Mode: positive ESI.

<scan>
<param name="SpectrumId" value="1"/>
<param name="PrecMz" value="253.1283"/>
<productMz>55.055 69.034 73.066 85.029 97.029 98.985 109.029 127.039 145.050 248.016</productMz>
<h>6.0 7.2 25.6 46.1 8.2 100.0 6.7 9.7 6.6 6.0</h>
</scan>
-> Mass differences fit C6H12O6 to 73.066. Peaks explained: 127.039 C6H7O3+, 109.029 C6H5O2+, 97.029 C5H5O2+, 85.029 C4H5O2+, 73.066 C4H9O+, 69.034 C4H5O+. C10H21O7+; most likely C10H20O7 as [M+H]+. No structure assigned. Some main peaks are unassigned, so the spectrum may be mixed. Energy setting: 27.5.

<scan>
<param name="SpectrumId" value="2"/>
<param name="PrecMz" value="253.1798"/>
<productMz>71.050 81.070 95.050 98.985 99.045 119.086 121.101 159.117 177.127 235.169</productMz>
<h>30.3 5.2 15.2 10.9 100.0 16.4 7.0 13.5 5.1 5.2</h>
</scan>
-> Fragments: 159.117 C12H15+, 121.101 C9H13+, 119.086 C9H11+, 99.045 C5H7O2+, 95.050 C6H7O+, 71.050 C4H7O+. C15H25O3+; most likely C15H24O3 as [M+H]+. No structure assigned. Energy setting: 27.5.
Possible structures for C15H24O3 [M+H]+ (probability): CC(=O)CCC(=O)C=CC(CCC(C)=O)C(C)C (in silico), p=11%; 7-methylidene-10-oxo-4-propan-2-ylundec-5-enoic acid, C=C(C=CC(CCC(=O)O)C(C)C)CCC(C)=O, p=7%; none of these, p=82%

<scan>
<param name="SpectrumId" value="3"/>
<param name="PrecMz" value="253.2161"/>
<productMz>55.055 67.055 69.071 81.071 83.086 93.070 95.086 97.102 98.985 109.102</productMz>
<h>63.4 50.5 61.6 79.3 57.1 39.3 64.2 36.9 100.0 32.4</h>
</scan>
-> Main product ions: 95.086 C7H11+, 83.086 C6H11+, 81.071 C6H9+, 69.071 C5H9+, 67.055 C5H7+, 55.055 C4H7+. Composition C16H29O2+; not identified further. Energy setting: 27.5.

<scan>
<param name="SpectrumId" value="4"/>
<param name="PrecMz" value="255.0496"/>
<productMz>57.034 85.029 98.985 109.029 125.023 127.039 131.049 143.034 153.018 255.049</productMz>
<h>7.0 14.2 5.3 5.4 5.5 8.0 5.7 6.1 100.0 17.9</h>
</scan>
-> Peaks explained: 153.018 C7H5O4+, 127.039 C6H7O3+, 85.029 C4H5O2+, 57.034 C3H5O+. C11H11O7+; most likely C11H10O7 as [M+H]+. No structure assigned. Likely class: Benzene and substituted derivatives. Energy setting: 27.5.

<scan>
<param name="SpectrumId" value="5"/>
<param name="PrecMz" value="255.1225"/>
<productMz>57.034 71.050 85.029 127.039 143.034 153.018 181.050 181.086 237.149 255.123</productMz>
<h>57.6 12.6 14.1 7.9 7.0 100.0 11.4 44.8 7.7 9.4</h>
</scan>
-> Assigned ions: 181.086 C10H13O3+, 153.018 C7H5O4+, 85.029 C4H5O2+, 57.034 C3H5O+. C13H19O5+; most likely C13H18O5 as [M+H]+. No structure assigned. Energy setting: 27.5.
Possible structures for C13H18O5 [M+H]+ (probability): Hexyl gallate, CCCCCCOC(=O)c1cc(O)c(O)c(O)c1, p=14%; CCOC1=C(C)C(=O)OC1=CC(=O)OC(C)(C)C, p=4%; none of these, p=82%

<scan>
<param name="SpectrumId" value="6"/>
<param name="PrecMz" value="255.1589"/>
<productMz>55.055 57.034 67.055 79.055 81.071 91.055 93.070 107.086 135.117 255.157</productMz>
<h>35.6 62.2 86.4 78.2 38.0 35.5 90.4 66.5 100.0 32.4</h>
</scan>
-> Fragments: 135.117 C10H15+, 93.070 C7H9+, 79.055 C6H7+, 67.055 C5H7+. C14H23O4+; most likely C14H22O4 as [M+H]+. No structure assigned. Energy setting: 27.5.

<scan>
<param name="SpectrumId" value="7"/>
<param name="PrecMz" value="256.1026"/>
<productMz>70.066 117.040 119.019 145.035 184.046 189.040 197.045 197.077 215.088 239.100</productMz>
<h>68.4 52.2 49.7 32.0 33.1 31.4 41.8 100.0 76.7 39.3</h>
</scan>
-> Tentative composition C8H18NO8+. The call may need more than this one scan. Energy setting: 27.5.

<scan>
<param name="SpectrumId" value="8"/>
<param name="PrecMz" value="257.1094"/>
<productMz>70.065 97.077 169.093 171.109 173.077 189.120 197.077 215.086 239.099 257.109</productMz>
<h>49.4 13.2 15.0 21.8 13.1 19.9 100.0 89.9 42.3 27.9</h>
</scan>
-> Mass differences fit H2O to 239.099, C3H2O3 to 171.109. Small ions: 97.077 C5H9N2+, 70.065 C4H8N+. Energy setting: 27.5.

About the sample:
Species named by the depositors: Callistemon rigidus
Acquired on: Q Exactive
Data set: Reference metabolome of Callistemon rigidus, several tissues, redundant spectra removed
